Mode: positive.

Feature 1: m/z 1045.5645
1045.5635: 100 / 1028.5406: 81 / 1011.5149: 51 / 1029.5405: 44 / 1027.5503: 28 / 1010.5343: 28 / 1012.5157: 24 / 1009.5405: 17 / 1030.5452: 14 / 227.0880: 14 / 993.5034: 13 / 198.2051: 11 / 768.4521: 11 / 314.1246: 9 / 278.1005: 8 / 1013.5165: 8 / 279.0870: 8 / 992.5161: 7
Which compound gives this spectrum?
Mass differences fit H2O to 1027.5503, 2 H2O to 1009.5405. It comes off at 255 s.

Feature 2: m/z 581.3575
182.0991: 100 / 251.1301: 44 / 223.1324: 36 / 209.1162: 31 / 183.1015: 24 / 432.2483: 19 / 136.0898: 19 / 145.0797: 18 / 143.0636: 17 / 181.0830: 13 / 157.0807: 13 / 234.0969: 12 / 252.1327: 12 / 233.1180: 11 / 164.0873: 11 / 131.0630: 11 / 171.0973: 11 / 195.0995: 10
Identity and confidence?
Unassigned. It comes off at 268 s.

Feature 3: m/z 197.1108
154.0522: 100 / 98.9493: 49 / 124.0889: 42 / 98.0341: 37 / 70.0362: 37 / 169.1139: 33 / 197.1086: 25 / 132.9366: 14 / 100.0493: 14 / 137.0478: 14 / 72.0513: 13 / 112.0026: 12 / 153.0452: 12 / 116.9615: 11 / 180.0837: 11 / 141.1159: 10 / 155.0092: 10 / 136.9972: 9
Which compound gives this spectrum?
Mass differences fit NH3 to 180.0837. It comes off at 210 s.

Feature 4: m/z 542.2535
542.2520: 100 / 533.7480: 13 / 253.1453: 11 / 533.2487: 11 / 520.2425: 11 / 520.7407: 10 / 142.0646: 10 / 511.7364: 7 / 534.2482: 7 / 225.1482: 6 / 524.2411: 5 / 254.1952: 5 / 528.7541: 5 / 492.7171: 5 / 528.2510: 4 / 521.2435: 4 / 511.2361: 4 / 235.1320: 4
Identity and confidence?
Mass differences fit H2O to 524.2411. Fragments with one fitting formula: 142.0646 C10H8N+. It comes off at 257 s.

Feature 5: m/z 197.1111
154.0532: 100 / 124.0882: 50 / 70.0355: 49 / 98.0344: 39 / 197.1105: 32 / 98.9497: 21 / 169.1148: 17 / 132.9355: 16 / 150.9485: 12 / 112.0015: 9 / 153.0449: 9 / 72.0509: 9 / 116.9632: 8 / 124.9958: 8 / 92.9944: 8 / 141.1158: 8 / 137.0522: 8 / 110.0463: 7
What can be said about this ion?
Mass differences fit CO to 169.1148. It comes off at 213 s.

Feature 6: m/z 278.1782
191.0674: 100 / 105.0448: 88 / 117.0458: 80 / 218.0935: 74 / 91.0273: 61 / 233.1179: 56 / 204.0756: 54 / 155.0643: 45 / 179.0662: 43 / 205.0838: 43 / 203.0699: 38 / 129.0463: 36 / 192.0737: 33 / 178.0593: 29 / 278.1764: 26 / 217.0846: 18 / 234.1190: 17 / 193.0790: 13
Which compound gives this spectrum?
Unassigned. It comes off at 234 s.

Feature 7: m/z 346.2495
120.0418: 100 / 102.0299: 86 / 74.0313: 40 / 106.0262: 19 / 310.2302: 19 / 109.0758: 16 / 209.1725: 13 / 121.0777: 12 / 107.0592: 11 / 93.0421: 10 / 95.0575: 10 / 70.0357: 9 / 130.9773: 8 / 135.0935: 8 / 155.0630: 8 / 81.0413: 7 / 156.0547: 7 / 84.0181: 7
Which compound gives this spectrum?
Fragments with one fitting formula: 109.0758 C6H9N2+. It comes off at 237 s.

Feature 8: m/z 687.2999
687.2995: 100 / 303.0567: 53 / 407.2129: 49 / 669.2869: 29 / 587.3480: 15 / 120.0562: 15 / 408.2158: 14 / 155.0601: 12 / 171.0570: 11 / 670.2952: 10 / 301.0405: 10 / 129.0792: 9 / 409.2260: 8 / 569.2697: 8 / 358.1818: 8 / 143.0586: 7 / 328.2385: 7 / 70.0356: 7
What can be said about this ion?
Ion formula probably C34H48NaO13+. This scan alone may not settle the call. It comes off at 238 s.

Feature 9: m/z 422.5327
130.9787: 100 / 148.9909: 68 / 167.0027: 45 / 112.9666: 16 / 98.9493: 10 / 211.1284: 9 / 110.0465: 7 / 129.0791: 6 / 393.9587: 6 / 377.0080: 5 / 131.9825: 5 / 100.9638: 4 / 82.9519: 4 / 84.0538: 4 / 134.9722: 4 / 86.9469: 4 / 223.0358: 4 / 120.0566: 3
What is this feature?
Reads as inorganic or metal-containing ion. Estimated probability 0.80. It comes off at 213 s.

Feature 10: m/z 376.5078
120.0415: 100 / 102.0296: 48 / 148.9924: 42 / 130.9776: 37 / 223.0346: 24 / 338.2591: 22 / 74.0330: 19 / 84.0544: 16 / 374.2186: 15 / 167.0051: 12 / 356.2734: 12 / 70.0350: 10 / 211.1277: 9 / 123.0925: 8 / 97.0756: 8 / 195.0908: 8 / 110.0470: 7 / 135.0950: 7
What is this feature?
Reads as inorganic or metal-containing ion. This scan alone may not settle the call. Estimated probability 0.78. It comes off at 262 s.

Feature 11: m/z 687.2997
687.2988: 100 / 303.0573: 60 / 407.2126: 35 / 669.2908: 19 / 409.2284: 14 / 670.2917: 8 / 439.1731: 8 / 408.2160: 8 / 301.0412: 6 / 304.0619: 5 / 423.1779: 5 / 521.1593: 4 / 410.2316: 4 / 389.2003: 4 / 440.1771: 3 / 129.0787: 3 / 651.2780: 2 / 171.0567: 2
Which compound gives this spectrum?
Main product ions: 439.1731 C23H28NaO7+, 423.1779 C23H28NaO6+, 301.0412 C8H13O12+. C34H48NaO13+; most likely C34H48O13 as [M+Na]+. No structure assigned. It comes off at 236 s.

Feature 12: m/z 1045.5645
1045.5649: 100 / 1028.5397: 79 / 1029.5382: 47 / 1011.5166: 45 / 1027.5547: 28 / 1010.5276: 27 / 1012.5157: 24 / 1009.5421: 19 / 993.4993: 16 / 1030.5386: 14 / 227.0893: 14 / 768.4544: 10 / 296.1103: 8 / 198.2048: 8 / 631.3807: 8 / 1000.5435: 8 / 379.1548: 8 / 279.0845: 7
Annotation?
Mass differences fit H2O + NH3 to 1010.5276, 2 H2O to 1009.5421. It comes off at 256 s.

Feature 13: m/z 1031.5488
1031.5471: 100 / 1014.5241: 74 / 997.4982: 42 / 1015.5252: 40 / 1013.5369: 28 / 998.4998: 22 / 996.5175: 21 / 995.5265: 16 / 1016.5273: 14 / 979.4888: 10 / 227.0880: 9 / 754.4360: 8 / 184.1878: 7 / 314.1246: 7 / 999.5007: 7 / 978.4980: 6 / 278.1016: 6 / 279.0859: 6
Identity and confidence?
Mass differences fit H2O to 1013.5369, 2 H2O to 995.5265. It comes off at 244 s.

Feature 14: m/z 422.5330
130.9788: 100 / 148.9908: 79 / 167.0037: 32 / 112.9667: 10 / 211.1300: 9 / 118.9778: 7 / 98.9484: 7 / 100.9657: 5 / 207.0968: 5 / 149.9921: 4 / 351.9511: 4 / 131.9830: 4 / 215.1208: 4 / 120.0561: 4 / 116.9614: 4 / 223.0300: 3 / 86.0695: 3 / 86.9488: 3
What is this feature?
Reads as inorganic or metal-containing ion. Estimated probability 0.80. It comes off at 209 s.

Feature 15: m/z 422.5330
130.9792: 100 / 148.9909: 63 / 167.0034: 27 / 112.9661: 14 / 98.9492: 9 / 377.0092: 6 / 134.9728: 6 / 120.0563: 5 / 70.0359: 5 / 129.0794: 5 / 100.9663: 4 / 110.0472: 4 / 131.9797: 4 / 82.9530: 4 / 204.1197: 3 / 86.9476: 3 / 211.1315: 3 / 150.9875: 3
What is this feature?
Reads as inorganic or metal-containing ion. Estimated probability 0.80. It comes off at 211 s.

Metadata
Organism or sample type: Bacillus sp.
Mass spectrometer: impact HD
Preparation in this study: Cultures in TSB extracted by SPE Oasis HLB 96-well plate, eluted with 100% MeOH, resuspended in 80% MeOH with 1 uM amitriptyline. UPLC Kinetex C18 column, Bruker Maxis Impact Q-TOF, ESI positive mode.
Material: culture extract of skin isolate
Extract: SPE HLB, 100% MeOH elution
Medium: TSB
Setting: human skin isolate
Project: Human Skin Microbiome Isolates
Keywords: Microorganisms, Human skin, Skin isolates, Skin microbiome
